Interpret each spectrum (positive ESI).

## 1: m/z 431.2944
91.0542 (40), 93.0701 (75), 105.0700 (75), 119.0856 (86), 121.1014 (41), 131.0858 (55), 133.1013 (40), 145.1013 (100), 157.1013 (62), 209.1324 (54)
Tentative composition C30H39O2+. Observed at 5.4 min.
Assigned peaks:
- 209.1324 = C16H17+
- 157.1013 = C12H13+
- 145.1013 = C11H13+
- 133.1013 = C10H13+
- 131.0858 = C10H11+
- 121.1014 = C9H13+
- 119.0856 = C9H11+
- 105.0700 = C8H9+
- 93.0701 = C7H9+
- 91.0542 = C7H7+

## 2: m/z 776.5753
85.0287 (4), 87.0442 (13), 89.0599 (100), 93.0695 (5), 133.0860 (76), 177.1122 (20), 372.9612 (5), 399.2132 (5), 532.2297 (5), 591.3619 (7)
Tentative composition C38H82NO14+. Class: Organooxygen compounds. Observed at 5.5 min.
Assigned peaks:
- 177.1122 = C8H17O4+
- 133.0860 = C6H13O3+
- 93.0695 = C7H9+
- 89.0599 = C4H9O2+
- 87.0442 = C4H7O2+
- 85.0287 = C4H5O2+
Possible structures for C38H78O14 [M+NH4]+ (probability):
- CCCCCCCCCCCCOCCOCCOCCOCCOCCOCCOCCOCCOCCOCCOCCOCCOCCO (42%)
- none of these (58%)

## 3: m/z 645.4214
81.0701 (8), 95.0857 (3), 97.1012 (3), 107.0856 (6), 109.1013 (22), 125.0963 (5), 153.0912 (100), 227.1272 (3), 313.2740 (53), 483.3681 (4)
Tentative composition C34H61O11+. Observed at 5.5 min.
Assigned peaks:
- 483.3681 = C28H51O6+
- 313.2740 = C19H37O3+
- 153.0912 = C9H13O2+
- 125.0963 = C8H13O+
- 109.1013 = C8H13+
- 107.0856 = C8H11+
- 81.0701 = C6H9+

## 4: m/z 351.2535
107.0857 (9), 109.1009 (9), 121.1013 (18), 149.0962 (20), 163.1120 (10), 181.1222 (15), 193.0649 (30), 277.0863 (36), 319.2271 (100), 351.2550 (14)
Ion C21H35O4+, likely [M+H]+ of C21H34O4; structure open. Observed at 5.5 min.
Assigned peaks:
- 351.2550 = C21H35O4+ precursor
- 319.2271 = C20H31O3+ (CH4O lost)
- 181.1222 = C11H17O2+
- 163.1120 = C11H15O+
- 149.0962 = C10H13O+
- 121.1013 = C9H13+
- 109.1009 = C8H13+
- 107.0857 = C8H11+

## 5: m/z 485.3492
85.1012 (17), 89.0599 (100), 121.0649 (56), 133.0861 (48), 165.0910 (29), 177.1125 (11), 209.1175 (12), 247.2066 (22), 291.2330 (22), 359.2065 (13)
Tentatively CCCCCCCCCc1ccc(OCCOCCOCCOCCOCCOCCO)cc1 or a related isomer (C27H48O7, [M+H]+). Observed at 5.6 min.
Assigned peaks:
- 359.2065 = C18H31O7+
- 291.2330 = C19H31O2+
- 247.2066 = C17H27O+
- 209.1175 = C12H17O3+
- 165.0910 = C10H13O2+
- 121.0649 = C8H9O+
- 85.1012 = C6H13+
Possible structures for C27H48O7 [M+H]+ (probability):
- CCCCCCCCCc1ccc(OCCOCCOCCOCCOCCOCCO)cc1 (12%)
- CCCCCCC(C)(C)c1ccc(OCCOCCOCCOCCOCCOCCO)cc1 (12%)
- none of these (76%)

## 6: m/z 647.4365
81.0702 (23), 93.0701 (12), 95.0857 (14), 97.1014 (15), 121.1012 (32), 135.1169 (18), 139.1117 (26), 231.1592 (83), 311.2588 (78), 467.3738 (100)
Losses from the precursor: C6H12O6 to 467.3738. Candidate ion formulas, none certain: C34H63O11+ 0.74. The first would be C34H62O11 as [M+H]+. Under C34H63O11+: main product ions: 467.3738 C28H51O5+, 311.2588 C19H35O3+, 231.1592 C12H23O4+, 139.1117 C9H15O+, 135.1169 C10H15+, 121.1012 C9H13+, 97.1014 C7H13+, 95.0857 C7H11+, 93.0701 C7H9+, 81.0702 C6H9+. Observed at 5.7 min.

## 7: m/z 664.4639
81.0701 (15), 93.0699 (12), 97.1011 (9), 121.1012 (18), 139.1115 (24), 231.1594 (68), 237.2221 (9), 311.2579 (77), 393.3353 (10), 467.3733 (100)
Candidate ion formulas, none certain: C34H66NO11+ 0.69. The first would be C34H62O11 as [M+NH4]+. Under C34H66NO11+: fragments: 467.3733 C28H51O5+, 393.3353 C25H45O3+, 311.2579 C19H35O3+, 237.2221 C16H29O+, 231.1594 C12H23O4+, 139.1115 C9H15O+, 121.1012 C9H13+, 97.1011 C7H13+, 93.0699 C7H9+, 81.0701 C6H9+. Observed at 5.7 min.

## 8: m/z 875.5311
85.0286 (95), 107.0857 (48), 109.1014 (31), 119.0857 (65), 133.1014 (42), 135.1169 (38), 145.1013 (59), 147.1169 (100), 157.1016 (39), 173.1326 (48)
Small ions: 173.1326 C13H17+, 157.1016 C12H13+, 147.1169 C11H15+, 145.1013 C11H13+, 135.1169 C10H15+, 133.1014 C10H13+, 119.0857 C9H11+, 109.1014 C8H13+, 107.0857 C8H11+, 85.0286 C4H5O2+. Observed at 5.8 min.

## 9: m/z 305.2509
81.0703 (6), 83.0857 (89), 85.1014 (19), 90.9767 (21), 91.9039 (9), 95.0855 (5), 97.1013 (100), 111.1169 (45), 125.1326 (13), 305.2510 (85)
Small ions: 97.1013 C7H13+, 95.0855 C7H11+, 85.1014 C6H13+, 83.0857 C6H11+, 81.0703 C6H9+. Candidate ion formulas, none certain: C17H37O2S+ 0.20. Observed at 5.8 min.

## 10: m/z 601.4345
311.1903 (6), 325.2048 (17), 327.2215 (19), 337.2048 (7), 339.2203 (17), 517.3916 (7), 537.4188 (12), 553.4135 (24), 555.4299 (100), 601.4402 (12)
Losses from the precursor: CH2O2 to 555.4299, CH2O2 + H2O to 537.4188. Observed at 5.8 min.

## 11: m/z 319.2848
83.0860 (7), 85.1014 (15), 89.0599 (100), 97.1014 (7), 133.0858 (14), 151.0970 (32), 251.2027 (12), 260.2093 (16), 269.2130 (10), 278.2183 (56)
Tentatively Triethylene Glycol Monododecyl Ether, CCCCCCCCCCCCOCCOCCOCCO or a related isomer (C18H38O4, [M+H]+). Class: Organooxygen compounds. Observed at 5.9 min.
Assigned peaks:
- 151.0970 = C6H15O4+
- 97.1014 = C7H13+
- 85.1014 = C6H13+
- 83.0860 = C6H11+
Possible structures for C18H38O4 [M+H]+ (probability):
- Triethylene Glycol Monododecyl Ether, CCCCCCCCCCCCOCCOCCOCCO (67%)
- none of these (33%)

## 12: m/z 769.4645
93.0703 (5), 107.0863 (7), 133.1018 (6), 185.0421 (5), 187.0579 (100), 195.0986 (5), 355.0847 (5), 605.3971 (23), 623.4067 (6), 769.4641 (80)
Ion C46H66NaO8+, likely [M+Na]+ of C46H66O8; structure open. Class: Prenol lipids. This scan alone may not settle the call. Observed at 6.0 min.
Assigned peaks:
- 769.4641 = C46H66NaO8+ precursor
- 623.4067 = C40H56NaO4+
- 605.3971 = C40H54NaO3+
- 195.0986 = C9H16NaO3+
- 187.0579 = C6H12NaO5+
- 185.0421 = C6H10NaO5+
- 133.1018 = C10H13+
- 107.0863 = C8H11+
- 93.0703 = C7H9+

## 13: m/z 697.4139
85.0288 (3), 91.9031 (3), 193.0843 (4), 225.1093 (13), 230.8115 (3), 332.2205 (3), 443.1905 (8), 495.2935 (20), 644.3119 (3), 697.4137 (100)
Small ions: 85.0288 C4H5O2+. Candidate ion formulas, none certain: C35H62NaO12+ 0.34. Observed at 6.1 min.

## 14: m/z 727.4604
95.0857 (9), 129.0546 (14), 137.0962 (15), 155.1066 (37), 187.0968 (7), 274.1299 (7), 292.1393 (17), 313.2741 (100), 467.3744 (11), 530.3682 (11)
Small ions: 155.1066 C9H15O2+, 137.0962 C9H13O+, 129.0546 C6H9O3+, 95.0857 C7H11+. Observed at 6.2 min.

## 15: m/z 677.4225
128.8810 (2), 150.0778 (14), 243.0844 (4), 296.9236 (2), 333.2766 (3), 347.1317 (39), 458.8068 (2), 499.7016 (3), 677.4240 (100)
Tentative composition C42H59O7+. The selected precursor is its M+2 isotope peak. Observed at 6.3 min.

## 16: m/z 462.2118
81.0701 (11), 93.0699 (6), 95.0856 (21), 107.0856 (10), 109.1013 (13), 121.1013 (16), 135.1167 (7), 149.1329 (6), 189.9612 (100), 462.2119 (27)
Small ions: 149.1329 C11H17+, 135.1167 C10H15+, 121.1013 C9H13+, 109.1013 C8H13+, 107.0856 C8H11+, 95.0856 C7H11+, 93.0699 C7H9+, 81.0701 C6H9+. Observed at 6.3 min.

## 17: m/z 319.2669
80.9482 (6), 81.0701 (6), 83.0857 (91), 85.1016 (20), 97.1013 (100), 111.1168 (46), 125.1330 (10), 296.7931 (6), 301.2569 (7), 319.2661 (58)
Ion C18H39O2S+, likely [M+H]+ of C18H38O2S; structure open. Observed at 6.3 min.
Assigned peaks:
- 319.2661 = C18H39O2S+ precursor
- 301.2569 = C18H37OS+ (H2O lost)
- 125.1330 = C9H17+
- 111.1168 = C8H15+
- 97.1013 = C7H13+
- 85.1016 = C6H13+
- 83.0857 = C6H11+
- 81.0701 = C6H9+

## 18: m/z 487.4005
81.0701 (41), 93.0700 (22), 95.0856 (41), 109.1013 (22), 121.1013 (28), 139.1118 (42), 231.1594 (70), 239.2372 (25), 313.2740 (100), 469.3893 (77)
Tentative composition C28H55O6+. Observed at 6.3 min.
Assigned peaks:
- 469.3893 = C28H53O5+ (H2O lost)
- 313.2740 = C19H37O3+
- 239.2372 = C16H31O+
- 231.1594 = C12H23O4+
- 139.1118 = C9H15O+
- 121.1013 = C9H13+
- 109.1013 = C8H13+
- 95.0856 = C7H11+
- 93.0700 = C7H9+
- 81.0701 = C6H9+

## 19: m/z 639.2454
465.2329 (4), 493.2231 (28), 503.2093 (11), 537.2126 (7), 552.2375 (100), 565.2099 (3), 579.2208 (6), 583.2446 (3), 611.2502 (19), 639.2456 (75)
Losses from the precursor: CO to 611.2502. Candidate ion formulas, none certain: C35H35N4O8+ 0.16. Observed at 6.4 min.

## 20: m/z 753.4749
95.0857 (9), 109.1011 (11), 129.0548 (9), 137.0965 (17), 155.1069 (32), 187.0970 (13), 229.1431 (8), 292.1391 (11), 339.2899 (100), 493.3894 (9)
Small ions: 155.1069 C9H15O2+, 137.0965 C9H13O+, 129.0548 C6H9O3+, 109.1011 C8H13+, 95.0857 C7H11+. Candidate ion formulas, none certain: C36H69N2O14+ 0.22. Observed at 6.4 min.

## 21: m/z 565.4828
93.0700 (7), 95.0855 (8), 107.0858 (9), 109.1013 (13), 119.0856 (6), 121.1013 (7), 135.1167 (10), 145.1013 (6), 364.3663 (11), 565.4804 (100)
Tentative composition C33H66NaO5+. Another ion of the same compound would help confirm this. Observed at 6.5 min.
Assigned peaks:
- 565.4804 = C33H66NaO5+ precursor
- 145.1013 = C11H13+
- 135.1167 = C10H15+
- 121.1013 = C9H13+
- 119.0856 = C9H11+
- 109.1013 = C8H13+
- 107.0858 = C8H11+
- 95.0855 = C7H11+
- 93.0700 = C7H9+

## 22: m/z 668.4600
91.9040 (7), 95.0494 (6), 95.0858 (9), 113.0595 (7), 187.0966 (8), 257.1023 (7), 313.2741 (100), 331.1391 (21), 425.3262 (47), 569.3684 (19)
Small ions: 113.0595 C6H9O2+, 95.0858 C7H11+, 95.0494 C6H7O+. Observed at 6.6 min.

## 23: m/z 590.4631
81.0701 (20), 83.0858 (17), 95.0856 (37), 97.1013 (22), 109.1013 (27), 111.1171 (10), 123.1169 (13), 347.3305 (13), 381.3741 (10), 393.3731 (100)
Small ions: 123.1169 C9H15+, 111.1171 C8H15+, 109.1013 C8H13+, 97.1013 C7H13+, 95.0856 C7H11+, 83.0858 C6H11+, 81.0701 C6H9+. Observed at 6.6 min.

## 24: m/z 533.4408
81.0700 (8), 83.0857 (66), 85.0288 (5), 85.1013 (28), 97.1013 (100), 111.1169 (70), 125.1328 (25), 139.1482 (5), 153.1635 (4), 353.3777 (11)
Losses from the precursor: C6H12O6 to 353.3777. Candidate ion formulas, none certain: C30H61O7+ 0.84. The first would be C30H60O7 as [M+H]+. Under C30H61O7+: assigned ions: 353.3777 C24H49O+, 139.1482 C10H19+, 125.1328 C9H17+, 111.1169 C8H15+, 97.1013 C7H13+, 85.1013 C6H13+, 85.0288 C4H5O2+, 83.0857 C6H11+, 81.0700 C6H9+. Observed at 6.6 min.

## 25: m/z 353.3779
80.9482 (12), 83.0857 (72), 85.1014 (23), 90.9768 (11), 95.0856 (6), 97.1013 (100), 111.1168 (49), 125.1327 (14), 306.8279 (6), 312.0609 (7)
Ion C24H49O+, likely [M+H]+ of C24H48O; structure open. Observed at 6.6 min.
Assigned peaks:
- 125.1327 = C9H17+
- 111.1168 = C8H15+
- 97.1013 = C7H13+
- 95.0856 = C7H11+
- 85.1014 = C6H13+
- 83.0857 = C6H11+

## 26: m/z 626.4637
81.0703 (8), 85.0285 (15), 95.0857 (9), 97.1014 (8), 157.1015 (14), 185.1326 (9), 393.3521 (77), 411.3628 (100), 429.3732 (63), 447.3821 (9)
Ion C35H64NO8+, likely [M+NH4]+ of C35H60O8; structure open. Some main peaks are unassigned, so the spectrum may be mixed. Observed at 6.6 min.

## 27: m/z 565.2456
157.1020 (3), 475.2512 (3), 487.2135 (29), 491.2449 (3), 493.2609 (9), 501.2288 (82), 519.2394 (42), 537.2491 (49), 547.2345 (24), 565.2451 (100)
Tentative composition C33H33N4O5+. Observed at 6.6 min.
Assigned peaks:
- 565.2451 = C33H33N4O5+ precursor
- 547.2345 = C33H31N4O4+ (H2O lost)
- 537.2491 = C32H33N4O4+ (CO lost)
- 519.2394 = C32H31N4O3+ (CH2O2 lost)
- 501.2288 = C32H29N4O2+ (CH2O2 + H2O lost)
- 493.2609 = C31H33N4O2+ (C2O3 lost)
- 487.2135 = C31H27N4O2+ (C2H6O3 lost)
- 475.2512 = C31H31N4O+ (C2H2O4 lost)

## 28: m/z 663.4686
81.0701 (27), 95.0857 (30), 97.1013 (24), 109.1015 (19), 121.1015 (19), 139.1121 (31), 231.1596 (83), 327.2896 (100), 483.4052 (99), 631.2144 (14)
Losses from the precursor: C6H12O6 to 483.4052. Candidate ion formulas, none certain: C35H67O11+ 0.75. The first would be C35H66O11 as [M+H]+. Under C35H67O11+: main product ions: 483.4052 C29H55O5+, 327.2896 C20H39O3+, 231.1596 C12H23O4+, 139.1121 C9H15O+, 121.1015 C9H13+, 109.1015 C8H13+, 97.1013 C7H13+, 95.0857 C7H11+, 81.0701 C6H9+. Observed at 6.6 min.

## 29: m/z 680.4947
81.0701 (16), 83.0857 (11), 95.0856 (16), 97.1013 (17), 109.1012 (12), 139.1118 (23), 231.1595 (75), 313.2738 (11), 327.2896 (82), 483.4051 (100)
Candidate ion formulas, none certain: C35H70NO11+ 0.61. The first would be C35H66O11 as [M+NH4]+. Under C35H70NO11+: fragments: 483.4051 C29H55O5+, 327.2896 C20H39O3+, 313.2738 C19H37O3+, 231.1595 C12H23O4+, 139.1118 C9H15O+, 109.1012 C8H13+, 97.1013 C7H13+, 95.0856 C7H11+, 83.0857 C6H11+, 81.0701 C6H9+. Observed at 6.7 min.

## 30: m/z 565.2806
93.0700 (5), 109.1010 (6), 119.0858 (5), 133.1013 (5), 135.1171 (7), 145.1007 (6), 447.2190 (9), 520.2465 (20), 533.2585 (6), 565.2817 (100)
Tentative composition C33H41O8+. Observed at 6.8 min.
Assigned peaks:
- 565.2817 = C33H41O8+ precursor
- 520.2465 = C31H36O7+•
- 145.1007 = C11H13+
- 135.1171 = C10H15+
- 133.1013 = C10H13+
- 119.0858 = C9H11+
- 109.1010 = C8H13+
- 93.0700 = C7H9+

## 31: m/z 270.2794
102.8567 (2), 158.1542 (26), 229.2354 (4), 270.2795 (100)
Ion C17H36NO+, likely [M+H]+ of C17H35NO; structure open. Observed at 6.9 min.
Assigned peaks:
- 270.2795 = C17H36NO+ precursor
- 158.1542 = C9H20NO+
Possible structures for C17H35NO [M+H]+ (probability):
- N-octylnonanamide, CCCCCCCCNC(=O)CCCCCCCC (10%)
- none of these (90%)

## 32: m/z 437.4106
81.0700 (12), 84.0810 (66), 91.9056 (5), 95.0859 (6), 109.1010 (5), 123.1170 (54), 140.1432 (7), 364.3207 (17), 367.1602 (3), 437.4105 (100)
Ion C27H53N2O2+, likely [M+H]+ of C27H52N2O2; structure open. Observed at 6.9 min.
Assigned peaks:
- 437.4105 = C27H53N2O2+ precursor
- 364.3207 = C23H42NO2+ (C4H11N lost)
- 140.1432 = C9H18N+
- 123.1170 = C9H15+
- 109.1010 = C8H13+
- 95.0859 = C7H11+
- 84.0810 = C5H10N+
- 81.0700 = C6H9+
Possible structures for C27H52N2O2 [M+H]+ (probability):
- CCCCCCCCCCCCCCCCC(=O)C(=O)NC1CC(C)(C)NC(C)(C)C1 (in silico) (13%)
- CCCCCCC(O)CC=CCCCCCCCC(=O)NC1CC(C)(C)NC(C)(C)C1 (in silico) (7%)
- none of these (80%)

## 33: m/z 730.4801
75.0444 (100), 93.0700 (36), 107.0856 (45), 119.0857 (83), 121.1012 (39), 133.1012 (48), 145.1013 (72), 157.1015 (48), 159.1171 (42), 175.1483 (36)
Small ions: 159.1171 C12H15+, 157.1015 C12H13+, 145.1013 C11H13+, 133.1012 C10H13+, 121.1012 C9H13+, 119.0857 C9H11+, 107.0856 C8H11+, 93.0700 C7H9+, 75.0444 C3H7O2+. Candidate ion formulas, none certain: C42H69NO7P+ 0.25. Observed at 6.9 min.

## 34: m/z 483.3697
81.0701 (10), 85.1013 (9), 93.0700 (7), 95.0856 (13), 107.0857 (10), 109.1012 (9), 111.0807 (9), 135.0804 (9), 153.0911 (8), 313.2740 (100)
Candidate ion formulas, none certain: C28H51O6+ 0.82. The first would be C28H50O6 as [M+H]+. Under C28H51O6+: peaks explained: 313.2740 C19H37O3+, 153.0911 C9H13O2+, 135.0804 C9H11O+, 111.0807 C7H11O+, 109.1012 C8H13+, 107.0857 C8H11+, 95.0856 C7H11+, 93.0700 C7H9+, 85.1013 C6H13+, 81.0701 C6H9+. Observed at 6.9 min.

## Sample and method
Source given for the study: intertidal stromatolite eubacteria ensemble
Acquired on: Q Exactive
Preparation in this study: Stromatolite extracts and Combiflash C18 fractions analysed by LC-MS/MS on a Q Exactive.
Sample: setting: intertidal pool
Data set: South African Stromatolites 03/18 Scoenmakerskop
